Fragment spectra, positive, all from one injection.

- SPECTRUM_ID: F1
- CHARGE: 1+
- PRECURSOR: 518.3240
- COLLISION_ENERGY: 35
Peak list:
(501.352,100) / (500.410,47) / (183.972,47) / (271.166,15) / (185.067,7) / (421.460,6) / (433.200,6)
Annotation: Best ion formula, uncertain: C26H49NO7P+. This scan alone may not settle the call. Some main peaks are unassigned, so the spectrum may be mixed. Eluted at 76.6 min.

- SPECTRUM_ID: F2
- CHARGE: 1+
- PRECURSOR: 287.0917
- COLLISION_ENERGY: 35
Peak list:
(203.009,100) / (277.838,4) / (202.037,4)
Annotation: Best ion formula, uncertain: C16H15O5+. This scan alone may not settle the call. Some main peaks are unassigned, so the spectrum may be mixed. Eluted at 76.8 min.

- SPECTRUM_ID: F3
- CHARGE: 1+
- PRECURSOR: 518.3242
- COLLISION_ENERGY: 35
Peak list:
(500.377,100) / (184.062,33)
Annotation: Best ion formula, uncertain: C26H49NO7P+. This scan alone may not settle the call. Some main peaks are unassigned, so the spectrum may be mixed. Eluted at 76.6 min.

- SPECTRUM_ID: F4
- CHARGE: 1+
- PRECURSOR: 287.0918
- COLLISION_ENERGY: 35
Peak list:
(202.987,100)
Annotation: Best ion formula, uncertain: C16H15O5+. This scan alone may not settle the call. Some main peaks are unassigned, so the spectrum may be mixed. Eluted at 76.8 min.

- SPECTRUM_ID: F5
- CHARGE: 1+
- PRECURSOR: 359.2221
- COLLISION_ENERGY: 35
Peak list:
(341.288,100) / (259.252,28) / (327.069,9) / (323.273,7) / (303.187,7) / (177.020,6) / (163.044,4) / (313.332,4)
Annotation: Best ion formula, uncertain: C22H31O4+. This ion alone may not settle the call. Some main peaks are unassigned, so the spectrum may be mixed. Eluted at 78.0 min.

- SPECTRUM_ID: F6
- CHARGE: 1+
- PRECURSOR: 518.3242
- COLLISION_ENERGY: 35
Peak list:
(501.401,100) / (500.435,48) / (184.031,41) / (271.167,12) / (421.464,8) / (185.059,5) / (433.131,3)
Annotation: Best ion formula, uncertain: C26H49NO7P+. This scan alone may not settle the call. Some main peaks are unassigned, so the spectrum may be mixed. Eluted at 76.7 min.

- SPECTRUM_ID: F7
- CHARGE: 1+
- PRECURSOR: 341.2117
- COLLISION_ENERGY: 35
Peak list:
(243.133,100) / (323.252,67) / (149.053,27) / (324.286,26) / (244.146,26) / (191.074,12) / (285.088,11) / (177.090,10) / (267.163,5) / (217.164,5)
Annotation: Best ion formula, uncertain: C22H29O3+. This scan alone may not settle the call. Some main peaks are unassigned, so the spectrum may be mixed. Eluted at 78.1 min.

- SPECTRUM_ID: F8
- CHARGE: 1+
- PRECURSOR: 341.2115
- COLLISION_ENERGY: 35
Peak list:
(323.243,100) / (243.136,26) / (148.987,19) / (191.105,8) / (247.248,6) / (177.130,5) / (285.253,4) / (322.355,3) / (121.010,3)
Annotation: Best ion formula, uncertain: C22H29O3+. This ion alone may not settle the call. Some main peaks are unassigned, so the spectrum may be mixed. The spectrum may be mixed. Eluted at 78.5 min.

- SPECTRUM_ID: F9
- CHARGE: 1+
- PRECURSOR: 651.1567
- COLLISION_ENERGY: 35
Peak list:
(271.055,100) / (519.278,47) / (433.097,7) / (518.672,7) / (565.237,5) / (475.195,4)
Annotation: The ion is C29H31O17+. This scan alone may not settle the call. Eluted at 78.4 min.

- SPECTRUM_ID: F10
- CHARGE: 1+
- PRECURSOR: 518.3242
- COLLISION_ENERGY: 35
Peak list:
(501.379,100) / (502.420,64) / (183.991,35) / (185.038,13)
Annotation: Best ion formula, uncertain: C26H49NO7P+. This scan alone may not settle the call. Some main peaks are unassigned, so the spectrum may be mixed. Eluted at 76.9 min.

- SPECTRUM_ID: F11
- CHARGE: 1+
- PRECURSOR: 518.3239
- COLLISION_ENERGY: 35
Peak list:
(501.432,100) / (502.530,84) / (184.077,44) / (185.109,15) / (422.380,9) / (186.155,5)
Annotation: Best ion formula, uncertain: C26H49NO7P+. Some main peaks are unassigned, so the spectrum may be mixed. Eluted at 76.9 min.

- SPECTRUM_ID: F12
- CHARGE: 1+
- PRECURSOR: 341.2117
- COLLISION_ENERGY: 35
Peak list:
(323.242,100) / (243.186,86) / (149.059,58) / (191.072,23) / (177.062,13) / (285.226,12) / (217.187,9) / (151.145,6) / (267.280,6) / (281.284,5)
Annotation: Best ion formula, uncertain: C22H29O3+. This scan alone may not settle the call. Some main peaks are unassigned, so the spectrum may be mixed. Eluted at 78.0 min.

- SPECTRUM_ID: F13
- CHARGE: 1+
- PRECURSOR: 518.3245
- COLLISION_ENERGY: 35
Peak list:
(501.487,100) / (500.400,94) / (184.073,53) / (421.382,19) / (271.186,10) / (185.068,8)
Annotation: Best ion formula, uncertain: C26H49NO7P+. Some main peaks are unassigned, so the spectrum may be mixed. Eluted at 77.1 min.

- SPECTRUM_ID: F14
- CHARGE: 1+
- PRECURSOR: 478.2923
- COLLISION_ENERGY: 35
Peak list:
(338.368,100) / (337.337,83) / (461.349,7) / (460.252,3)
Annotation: Best ion formula, uncertain: C23H45NO7P+. This scan alone may not settle the call. Some main peaks are unassigned, so the spectrum may be mixed. Eluted at 77.8 min.

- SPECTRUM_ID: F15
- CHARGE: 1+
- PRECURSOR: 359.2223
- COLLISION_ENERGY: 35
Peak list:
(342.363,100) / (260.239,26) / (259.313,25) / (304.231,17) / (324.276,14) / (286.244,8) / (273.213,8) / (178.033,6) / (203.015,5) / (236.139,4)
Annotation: Best ion formula, uncertain: C22H31O4+. This ion alone may not settle the call. Some main peaks are unassigned, so the spectrum may be mixed. Eluted at 78.1 min.

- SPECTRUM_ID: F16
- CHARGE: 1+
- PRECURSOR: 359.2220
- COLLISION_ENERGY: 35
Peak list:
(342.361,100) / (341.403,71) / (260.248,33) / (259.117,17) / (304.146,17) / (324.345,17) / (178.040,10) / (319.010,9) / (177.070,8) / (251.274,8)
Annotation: Best ion formula, uncertain: C22H31O4+. This ion alone may not settle the call. Some main peaks are unassigned, so the spectrum may be mixed. Eluted at 78.2 min.

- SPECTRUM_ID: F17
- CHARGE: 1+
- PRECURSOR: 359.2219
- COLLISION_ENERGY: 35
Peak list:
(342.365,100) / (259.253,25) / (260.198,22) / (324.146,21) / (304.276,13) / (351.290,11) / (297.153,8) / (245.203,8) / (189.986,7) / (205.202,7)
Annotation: Best ion formula, uncertain: C22H31O4+. This ion alone may not settle the call. Some main peaks are unassigned, so the spectrum may be mixed. Eluted at 78.2 min.

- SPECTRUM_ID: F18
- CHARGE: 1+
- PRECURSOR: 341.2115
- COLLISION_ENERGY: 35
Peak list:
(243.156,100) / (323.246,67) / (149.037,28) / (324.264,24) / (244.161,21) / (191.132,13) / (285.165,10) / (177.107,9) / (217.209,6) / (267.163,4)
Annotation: Best ion formula, uncertain: C22H29O3+. This scan alone may not settle the call. Some main peaks are unassigned, so the spectrum may be mixed. Eluted at 78.1 min.

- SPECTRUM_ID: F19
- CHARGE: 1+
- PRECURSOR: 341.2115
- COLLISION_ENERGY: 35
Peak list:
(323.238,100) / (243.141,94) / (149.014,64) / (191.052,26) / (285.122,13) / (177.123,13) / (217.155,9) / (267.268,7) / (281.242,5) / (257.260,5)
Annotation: Best ion formula, uncertain: C22H29O3+. This scan alone may not settle the call. Some main peaks are unassigned, so the spectrum may be mixed. Eluted at 78.0 min.

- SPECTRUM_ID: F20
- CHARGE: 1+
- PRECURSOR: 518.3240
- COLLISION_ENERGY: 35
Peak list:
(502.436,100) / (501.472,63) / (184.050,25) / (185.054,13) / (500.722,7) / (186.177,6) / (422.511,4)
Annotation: Best ion formula, uncertain: C26H49NO7P+. This scan alone may not settle the call. Some main peaks are unassigned, so the spectrum may be mixed. Eluted at 76.9 min.

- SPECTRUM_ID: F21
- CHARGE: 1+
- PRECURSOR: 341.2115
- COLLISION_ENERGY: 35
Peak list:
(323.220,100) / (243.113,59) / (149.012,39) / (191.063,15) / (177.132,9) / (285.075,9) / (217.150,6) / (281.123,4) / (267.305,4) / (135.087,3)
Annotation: Best ion formula, uncertain: C22H29O3+. This ion alone may not settle the call. Some main peaks are unassigned, so the spectrum may be mixed. Eluted at 78.4 min.

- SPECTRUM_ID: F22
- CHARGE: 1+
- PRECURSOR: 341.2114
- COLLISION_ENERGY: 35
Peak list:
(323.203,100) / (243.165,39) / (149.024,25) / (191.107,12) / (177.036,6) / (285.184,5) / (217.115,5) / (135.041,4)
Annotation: Best ion formula, uncertain: C22H29O3+. This ion alone may not settle the call. Eluted at 78.4 min.

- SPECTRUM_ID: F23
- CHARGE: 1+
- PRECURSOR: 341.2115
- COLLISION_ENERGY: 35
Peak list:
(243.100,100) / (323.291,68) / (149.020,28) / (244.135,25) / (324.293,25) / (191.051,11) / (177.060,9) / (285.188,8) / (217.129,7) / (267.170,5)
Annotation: Best ion formula, uncertain: C22H29O3+. This scan alone may not settle the call. Some main peaks are unassigned, so the spectrum may be mixed. Eluted at 78.1 min.

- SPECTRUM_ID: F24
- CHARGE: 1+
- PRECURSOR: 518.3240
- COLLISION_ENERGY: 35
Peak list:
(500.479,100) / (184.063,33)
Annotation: Best ion formula, uncertain: C26H49NO7P+. This scan alone may not settle the call. Some main peaks are unassigned, so the spectrum may be mixed. Eluted at 76.6 min.

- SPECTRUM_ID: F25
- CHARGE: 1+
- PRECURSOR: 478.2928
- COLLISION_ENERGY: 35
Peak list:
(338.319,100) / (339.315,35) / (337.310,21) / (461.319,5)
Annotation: Best ion formula, uncertain: C23H45NO7P+. This scan alone may not settle the call. Eluted at 78.0 min.

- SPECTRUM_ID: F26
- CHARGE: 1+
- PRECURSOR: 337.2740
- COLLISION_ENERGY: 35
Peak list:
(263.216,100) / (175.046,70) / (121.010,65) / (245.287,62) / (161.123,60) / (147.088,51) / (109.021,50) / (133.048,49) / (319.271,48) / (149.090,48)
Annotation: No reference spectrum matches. No confident formula. Eluted at 77.9 min.

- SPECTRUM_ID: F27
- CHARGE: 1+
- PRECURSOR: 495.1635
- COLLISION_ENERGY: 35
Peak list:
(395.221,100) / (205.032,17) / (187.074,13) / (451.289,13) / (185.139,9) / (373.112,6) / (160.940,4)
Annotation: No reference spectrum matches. No confident formula. Eluted at 76.8 min.

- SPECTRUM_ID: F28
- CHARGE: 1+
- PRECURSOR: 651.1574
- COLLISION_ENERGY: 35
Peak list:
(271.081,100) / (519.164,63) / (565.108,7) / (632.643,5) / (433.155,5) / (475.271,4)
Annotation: The ion is C29H31O17+. This scan alone may not settle the call. Eluted at 78.3 min.

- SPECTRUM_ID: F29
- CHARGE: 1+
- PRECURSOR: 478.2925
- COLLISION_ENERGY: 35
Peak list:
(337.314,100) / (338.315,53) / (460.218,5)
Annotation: Best ion formula, uncertain: C23H45NO7P+. This scan alone may not settle the call. Eluted at 77.8 min.

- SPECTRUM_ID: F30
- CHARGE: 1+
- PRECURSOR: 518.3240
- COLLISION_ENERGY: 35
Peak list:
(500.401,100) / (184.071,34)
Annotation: Best ion formula, uncertain: C26H49NO7P+. Some main peaks are unassigned, so the spectrum may be mixed. Eluted at 76.6 min.

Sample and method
Listed for the study as a whole: Petroselinum crispum, blank sample
Mass spectrometer: LTQ-FT (Thermo Fisher Scientific)
This injection: tissue: shoot; cultivar: Paramount; treatment: cultivation shelf grown; organism: Petroselinum crispum
Title: LC-MS analysis of parsley
